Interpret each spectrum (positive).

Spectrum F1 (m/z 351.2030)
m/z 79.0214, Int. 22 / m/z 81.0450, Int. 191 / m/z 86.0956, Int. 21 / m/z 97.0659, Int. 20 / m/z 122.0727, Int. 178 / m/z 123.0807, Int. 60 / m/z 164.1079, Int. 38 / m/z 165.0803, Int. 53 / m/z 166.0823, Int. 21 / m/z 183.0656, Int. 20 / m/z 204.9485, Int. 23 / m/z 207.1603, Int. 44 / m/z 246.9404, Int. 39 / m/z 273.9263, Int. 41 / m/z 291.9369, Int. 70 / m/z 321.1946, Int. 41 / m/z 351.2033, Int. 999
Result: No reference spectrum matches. No confident formula. Precursor loses CH2O to 321.1946. By mass alone: 164.1079 C10H14NO+, 97.0659 C6H9O+, 81.0450 C4H5N2+. RT = 311 s

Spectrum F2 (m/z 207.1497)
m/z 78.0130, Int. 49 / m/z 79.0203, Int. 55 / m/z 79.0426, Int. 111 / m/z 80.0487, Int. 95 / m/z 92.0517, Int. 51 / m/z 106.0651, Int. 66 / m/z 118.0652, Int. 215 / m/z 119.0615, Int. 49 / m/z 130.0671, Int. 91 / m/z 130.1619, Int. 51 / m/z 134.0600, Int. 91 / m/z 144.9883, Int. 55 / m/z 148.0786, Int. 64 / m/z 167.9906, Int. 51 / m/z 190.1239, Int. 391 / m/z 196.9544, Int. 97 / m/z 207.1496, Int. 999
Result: Likely formula C12H18N2O ([M+H]+, ion C12H19N2O+). (p = 0.75). RT = 313 s.
Peak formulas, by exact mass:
- m/z 79.0426 C5H5N+•
- m/z 106.0651 C7H8N+
- m/z 118.0652 C8H8N+ (C4H11NO lost)
- m/z 119.0615 C7H7N2+ (C5H12O lost)
- m/z 134.0600 C8H8NO+ (C4H11N lost)
- m/z 190.1239 C12H16NO+ (NH3 lost)
- m/z 207.1496 C12H19N2O+ precursor

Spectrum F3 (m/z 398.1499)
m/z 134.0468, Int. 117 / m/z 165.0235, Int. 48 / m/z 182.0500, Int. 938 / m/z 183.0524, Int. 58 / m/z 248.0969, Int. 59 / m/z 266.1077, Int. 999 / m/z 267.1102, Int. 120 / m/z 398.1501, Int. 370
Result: Tentatively 2-Methylthioribosyl-trans-zeatin, CSc1nc(NCC=C(C)CO)c2ncn(C3OC(CO)C(O)C3O)c2n1 (C16H23N5O5S, [M+H]+). (p = 0.69). RT = 316 s.
Peak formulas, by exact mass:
- m/z 134.0468 C5H4N5+
- m/z 398.1501 C16H24N5O5S+ precursor
Ranked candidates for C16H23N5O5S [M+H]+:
- 2-Methylthioribosyl-trans-zeatin, CSc1nc(NCC=C(C)CO)c2ncn(C3OC(CO)C(O)C3O)c2n1 (0.69)
- none of these (0.31)

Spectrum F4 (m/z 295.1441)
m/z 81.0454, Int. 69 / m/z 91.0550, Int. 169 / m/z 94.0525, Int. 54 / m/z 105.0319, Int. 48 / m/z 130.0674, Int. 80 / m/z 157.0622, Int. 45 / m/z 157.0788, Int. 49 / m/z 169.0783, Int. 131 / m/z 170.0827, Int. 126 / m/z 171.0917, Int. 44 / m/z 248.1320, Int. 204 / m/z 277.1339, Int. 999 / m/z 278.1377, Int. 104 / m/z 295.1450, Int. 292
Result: Likely formula C18H18N2O2 ([M+H]+, ion C18H19N2O2+). RT = 323 s

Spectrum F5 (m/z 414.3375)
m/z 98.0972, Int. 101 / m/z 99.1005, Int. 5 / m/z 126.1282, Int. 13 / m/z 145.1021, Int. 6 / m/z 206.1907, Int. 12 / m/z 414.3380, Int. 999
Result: Likely formula C27H43NO2 ([M+H]+, ion C27H44NO2+). Likely class: Steroids and steroid derivatives. (p = 0.73). RT = 328 s.
Peak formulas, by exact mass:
- m/z 98.0972 C6H12N+
- m/z 126.1282 C8H16N+
- m/z 145.1021 C11H13+
- m/z 206.1907 C14H24N+
- m/z 414.3380 C27H44NO2+ precursor
Ranked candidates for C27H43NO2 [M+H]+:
- Veralkamine, CC1CCC(C(C)C2(C)C3=CCC4C(CC=C5CC(O)CCC54C)C3CC2O)NC1 (0.40)
- Petiline, CC1CCC(C(C)C2CCC3C4CC(=O)C5CC(O)CCC5(C)C4CCC23C)=NC1 (0.12)
- C=C1CC2C(CC=C3CC(O)CCC32C)C1CCC1(C)OC2CC(C)CNC2C1C (0.04)
- none of these (0.44)

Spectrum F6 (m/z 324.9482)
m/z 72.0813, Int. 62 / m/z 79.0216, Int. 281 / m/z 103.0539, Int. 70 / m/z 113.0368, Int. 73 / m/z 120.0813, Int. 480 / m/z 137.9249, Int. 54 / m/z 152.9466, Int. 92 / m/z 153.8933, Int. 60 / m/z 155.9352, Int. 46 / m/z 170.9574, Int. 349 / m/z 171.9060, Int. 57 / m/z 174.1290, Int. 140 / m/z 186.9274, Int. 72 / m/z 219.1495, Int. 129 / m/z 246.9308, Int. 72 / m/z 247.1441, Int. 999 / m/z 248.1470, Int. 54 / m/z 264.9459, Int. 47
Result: Likely inorganic or metal-containing ion. This scan alone may not settle the call. (p = 0.78). RT = 331 s

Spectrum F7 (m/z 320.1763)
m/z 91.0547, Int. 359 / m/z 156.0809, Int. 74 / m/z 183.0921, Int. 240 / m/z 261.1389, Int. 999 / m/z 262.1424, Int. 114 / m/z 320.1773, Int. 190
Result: Likely formula C20H21N3O ([M+H]+, ion C20H22N3O+). RT = 352 s

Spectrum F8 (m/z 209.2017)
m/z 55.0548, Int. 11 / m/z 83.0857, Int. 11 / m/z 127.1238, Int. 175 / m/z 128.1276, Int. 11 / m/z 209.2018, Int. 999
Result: Likely formula C13H24N2 ([M+H]+, ion C13H25N2+). (p = 0.84). RT = 354 s.
Peak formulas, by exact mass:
- m/z 55.0548 C4H7+
- m/z 83.0857 C6H11+
- m/z 127.1238 C7H15N2+ (C6H10 lost)
- m/z 209.2018 C13H25N2+ precursor

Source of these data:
Source: Streptomyces sp. BRA-346
Instrument: ESI-qQTOF Impact II
Treatment: procaine
Extract: ethyl acetate crude extract
Method: positive mode UPLC-MS/MS
Dose: 100 uM
Data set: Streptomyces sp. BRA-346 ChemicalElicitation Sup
